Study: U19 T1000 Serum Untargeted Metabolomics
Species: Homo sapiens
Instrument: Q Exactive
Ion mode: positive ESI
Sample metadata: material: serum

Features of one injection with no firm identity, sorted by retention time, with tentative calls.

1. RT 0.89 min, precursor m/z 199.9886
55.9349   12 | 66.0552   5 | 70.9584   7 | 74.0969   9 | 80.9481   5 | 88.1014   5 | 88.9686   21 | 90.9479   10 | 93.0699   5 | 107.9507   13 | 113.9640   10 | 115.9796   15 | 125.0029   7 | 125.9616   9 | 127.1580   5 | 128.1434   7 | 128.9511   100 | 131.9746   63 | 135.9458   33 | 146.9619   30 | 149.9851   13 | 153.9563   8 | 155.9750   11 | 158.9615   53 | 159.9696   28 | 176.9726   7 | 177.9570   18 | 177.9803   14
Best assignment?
Reads as inorganic or metal-containing ion. Confidence 0.80.

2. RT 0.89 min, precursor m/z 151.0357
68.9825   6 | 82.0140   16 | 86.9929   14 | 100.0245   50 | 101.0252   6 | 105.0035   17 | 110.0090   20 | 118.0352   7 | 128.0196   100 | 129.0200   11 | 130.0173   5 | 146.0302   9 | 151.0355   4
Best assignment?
Likely magnesium adduct ion: MgC5H7N2O2+. Confidence 0.79.

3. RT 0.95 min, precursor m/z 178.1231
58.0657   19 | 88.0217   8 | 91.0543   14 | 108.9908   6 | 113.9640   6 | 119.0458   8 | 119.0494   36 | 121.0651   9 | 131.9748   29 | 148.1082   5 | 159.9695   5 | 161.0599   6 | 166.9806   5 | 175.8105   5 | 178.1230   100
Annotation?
Likely formula C11H15NO ([M+H]+, ion C11H16NO+).

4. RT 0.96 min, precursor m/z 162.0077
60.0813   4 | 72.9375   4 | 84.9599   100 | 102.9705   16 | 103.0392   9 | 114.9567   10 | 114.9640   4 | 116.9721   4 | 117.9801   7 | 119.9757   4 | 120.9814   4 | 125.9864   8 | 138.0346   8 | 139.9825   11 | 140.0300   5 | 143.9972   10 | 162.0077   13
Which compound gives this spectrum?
Reads as inorganic or metal-containing ion. Confidence 0.80.

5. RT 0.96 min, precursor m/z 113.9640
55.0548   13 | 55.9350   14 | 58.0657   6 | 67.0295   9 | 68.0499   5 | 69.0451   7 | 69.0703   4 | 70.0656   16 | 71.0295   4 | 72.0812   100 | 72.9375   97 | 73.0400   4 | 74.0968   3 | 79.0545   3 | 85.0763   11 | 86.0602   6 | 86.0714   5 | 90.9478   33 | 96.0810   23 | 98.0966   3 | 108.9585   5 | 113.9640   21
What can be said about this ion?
Likely iron adduct ion: FeC2H4NO+. A better scan would help confirm this. Confidence 0.95.

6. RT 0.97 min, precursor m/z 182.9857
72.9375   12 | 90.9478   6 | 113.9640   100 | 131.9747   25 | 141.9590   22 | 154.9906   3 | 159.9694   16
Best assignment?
Reads as inorganic or metal-containing ion. Confidence 0.80.

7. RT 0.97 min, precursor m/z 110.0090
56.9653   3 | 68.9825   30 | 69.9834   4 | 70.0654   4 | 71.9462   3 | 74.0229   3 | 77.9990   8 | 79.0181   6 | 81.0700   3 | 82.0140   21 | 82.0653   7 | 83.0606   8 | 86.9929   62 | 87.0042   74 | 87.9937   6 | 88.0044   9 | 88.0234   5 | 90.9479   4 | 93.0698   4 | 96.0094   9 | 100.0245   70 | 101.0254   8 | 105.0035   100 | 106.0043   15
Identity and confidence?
Likely magnesium adduct ion: MgC3H4NO2+. Confidence 0.96.

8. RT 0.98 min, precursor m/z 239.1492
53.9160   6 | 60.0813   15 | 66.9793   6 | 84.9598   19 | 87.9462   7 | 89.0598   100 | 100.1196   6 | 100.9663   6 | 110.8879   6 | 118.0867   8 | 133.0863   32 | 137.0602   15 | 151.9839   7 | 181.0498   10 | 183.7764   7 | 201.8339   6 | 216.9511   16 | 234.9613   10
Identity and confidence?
[M+H]+ of C10H22O6, probably pentaethylene glycol, OCCOCCOCCOCCOCCO. Class: Organooxygen compounds. Confidence 0.81.
Peaks:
89.0598 = C4H9O2+ (piece *CCOCCO)
133.0863 = C6H13O3+ (piece *CCOCCOCCO)
137.0602 = C8H9O2+ loss of C2H14O4
Candidates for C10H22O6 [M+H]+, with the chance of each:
0.81 pentaethylene glycol, OCCOCCOCCOCCOCCO
0.19 none of these

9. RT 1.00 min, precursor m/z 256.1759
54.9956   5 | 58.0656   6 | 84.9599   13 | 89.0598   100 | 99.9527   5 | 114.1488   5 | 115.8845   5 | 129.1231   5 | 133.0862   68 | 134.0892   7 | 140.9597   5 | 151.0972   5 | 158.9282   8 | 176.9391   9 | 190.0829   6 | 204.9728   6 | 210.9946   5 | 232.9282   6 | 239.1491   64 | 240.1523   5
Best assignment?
[M+NH4]+ of C10H22O6; best candidate, uncertain: pentaethylene glycol, OCCOCCOCCOCCOCCO. Another ion of the same compound would help confirm this. Confidence 0.51.
Peaks:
89.0598 = C4H9O2+ loss of C6H17NO4
133.0862 = C6H13O3+ loss of C4H13NO3
151.0972 = C6H15O4+ loss of C4H11NO2
239.1491 = C10H23O6+ loss of NH3

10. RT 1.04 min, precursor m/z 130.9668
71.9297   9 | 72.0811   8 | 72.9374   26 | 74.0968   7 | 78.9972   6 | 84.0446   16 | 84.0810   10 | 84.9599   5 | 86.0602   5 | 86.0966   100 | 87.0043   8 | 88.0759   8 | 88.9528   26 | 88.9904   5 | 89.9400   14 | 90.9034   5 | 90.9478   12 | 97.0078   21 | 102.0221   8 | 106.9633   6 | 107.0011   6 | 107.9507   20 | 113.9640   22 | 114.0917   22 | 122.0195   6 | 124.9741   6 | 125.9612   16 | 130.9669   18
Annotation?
Likely iron adduct ion: FeC2H5NO2+. Confidence 0.97.

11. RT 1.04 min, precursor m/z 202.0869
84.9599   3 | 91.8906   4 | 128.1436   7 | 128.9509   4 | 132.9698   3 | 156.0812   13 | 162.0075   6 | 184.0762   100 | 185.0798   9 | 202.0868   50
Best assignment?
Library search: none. Tentative formulas, best first: C12H12NO2+, score 0.90. If right, neutral C12H11NO2, [M+H]+. If C12H12NO2+: assigned ions: 184.0762 C12H10NO+, 156.0812 C11H10N+. Losses from the precursor: H2O to 184.0762, CH2O2 to 156.0812.

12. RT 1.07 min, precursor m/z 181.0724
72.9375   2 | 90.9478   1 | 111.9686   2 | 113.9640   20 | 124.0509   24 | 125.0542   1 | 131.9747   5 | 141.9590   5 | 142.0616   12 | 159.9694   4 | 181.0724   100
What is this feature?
[M+H]+ of C7H8N4O2, probably Theophylline, Cn1c(=O)c2[nH]cnc2n(C)c1=O. Class: Imidazopyrimidines. Confidence 0.86.
Peaks:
124.0509 = C5H6N3O+ loss of C2H3NO
142.0616 = C5H8N3O2+ loss of C2HN
181.0724 = precursor
Candidates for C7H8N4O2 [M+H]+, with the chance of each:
0.86 Theophylline, Cn1c(=O)c2[nH]cnc2n(C)c1=O
0.07 Paraxanthine, Cn1c(O)nc2ncn(C)c2c1=O
0.07 none of these

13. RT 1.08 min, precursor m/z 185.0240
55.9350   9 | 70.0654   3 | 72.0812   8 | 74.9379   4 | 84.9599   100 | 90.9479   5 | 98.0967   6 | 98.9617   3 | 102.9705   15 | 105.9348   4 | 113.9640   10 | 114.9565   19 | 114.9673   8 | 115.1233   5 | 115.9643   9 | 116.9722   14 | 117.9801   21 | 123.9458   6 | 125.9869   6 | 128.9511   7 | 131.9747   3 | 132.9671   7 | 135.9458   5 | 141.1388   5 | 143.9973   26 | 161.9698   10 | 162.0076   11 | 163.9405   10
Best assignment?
Reads as inorganic or metal-containing ion. Confidence 0.80.

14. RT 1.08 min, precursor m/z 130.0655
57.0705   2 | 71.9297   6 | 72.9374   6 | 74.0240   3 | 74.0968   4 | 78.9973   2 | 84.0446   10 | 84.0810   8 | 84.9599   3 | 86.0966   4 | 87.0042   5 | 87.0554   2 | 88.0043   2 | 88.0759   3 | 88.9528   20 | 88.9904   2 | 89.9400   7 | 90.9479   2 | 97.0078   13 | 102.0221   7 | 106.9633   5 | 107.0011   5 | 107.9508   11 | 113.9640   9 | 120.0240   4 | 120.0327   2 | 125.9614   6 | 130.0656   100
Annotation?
Best ion formula, uncertain: C9H8N+. May be an in-source fragment.

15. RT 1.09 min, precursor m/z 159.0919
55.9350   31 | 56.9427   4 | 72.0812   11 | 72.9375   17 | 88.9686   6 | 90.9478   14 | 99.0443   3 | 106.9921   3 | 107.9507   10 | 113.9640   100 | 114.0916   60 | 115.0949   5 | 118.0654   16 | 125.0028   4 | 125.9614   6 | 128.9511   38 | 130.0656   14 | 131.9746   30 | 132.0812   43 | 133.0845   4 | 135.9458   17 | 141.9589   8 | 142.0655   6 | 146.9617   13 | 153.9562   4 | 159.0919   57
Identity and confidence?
Best ion formula, uncertain: C10H11N2+. Some main peaks are unassigned, so the spectrum may be mixed.

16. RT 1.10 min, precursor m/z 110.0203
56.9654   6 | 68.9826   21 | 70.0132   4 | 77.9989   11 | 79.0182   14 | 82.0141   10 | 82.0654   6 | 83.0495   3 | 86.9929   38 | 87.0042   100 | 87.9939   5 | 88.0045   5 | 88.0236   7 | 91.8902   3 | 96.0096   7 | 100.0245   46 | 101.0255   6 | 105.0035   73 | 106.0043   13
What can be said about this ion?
Likely magnesium adduct ion: MgC2H4N3O+. Confidence 0.65.

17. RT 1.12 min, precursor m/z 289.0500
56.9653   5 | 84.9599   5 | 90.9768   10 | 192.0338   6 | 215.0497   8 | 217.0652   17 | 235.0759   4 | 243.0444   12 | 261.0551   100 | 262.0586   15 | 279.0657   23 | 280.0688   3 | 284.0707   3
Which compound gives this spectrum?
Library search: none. Formula: undetermined. Losses from the precursor: CO to 261.0551, CH2O2 to 243.0444.

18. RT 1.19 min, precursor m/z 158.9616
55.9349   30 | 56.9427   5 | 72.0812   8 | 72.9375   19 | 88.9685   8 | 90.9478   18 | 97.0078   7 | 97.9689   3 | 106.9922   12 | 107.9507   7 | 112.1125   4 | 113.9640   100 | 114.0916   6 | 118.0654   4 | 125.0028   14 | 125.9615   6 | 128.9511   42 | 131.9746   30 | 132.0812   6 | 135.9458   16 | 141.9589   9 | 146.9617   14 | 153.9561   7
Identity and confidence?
Reads as inorganic or metal-containing ion. Confidence 0.80.

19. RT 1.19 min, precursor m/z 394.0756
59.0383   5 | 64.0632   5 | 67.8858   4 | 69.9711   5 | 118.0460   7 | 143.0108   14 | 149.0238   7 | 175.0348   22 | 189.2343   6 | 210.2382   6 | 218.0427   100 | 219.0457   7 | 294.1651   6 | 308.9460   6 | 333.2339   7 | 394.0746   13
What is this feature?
Likely formula C15H17NO10 ([M+Na]+, ion C15H17NNaO10+). A better scan would help confirm this. Confidence 0.91.
Peaks:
143.0108 = C7H4NaO2+
149.0238 = C8H5O3+
218.0427 = C9H9NNaO4+ loss of C6H8O6
394.0746 = precursor
Candidates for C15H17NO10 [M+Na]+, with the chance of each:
0.18 O=C(O)CNC(=O)c1ccccc1OC1OC(C(=O)O)C(O)C(O)C1O
0.03 salicyluric beta-glucuronide, O=C(CNC(=O)c1ccccc1O)OC1OC(C(=O)O)C(O)C(O)C1O
0.79 none of these
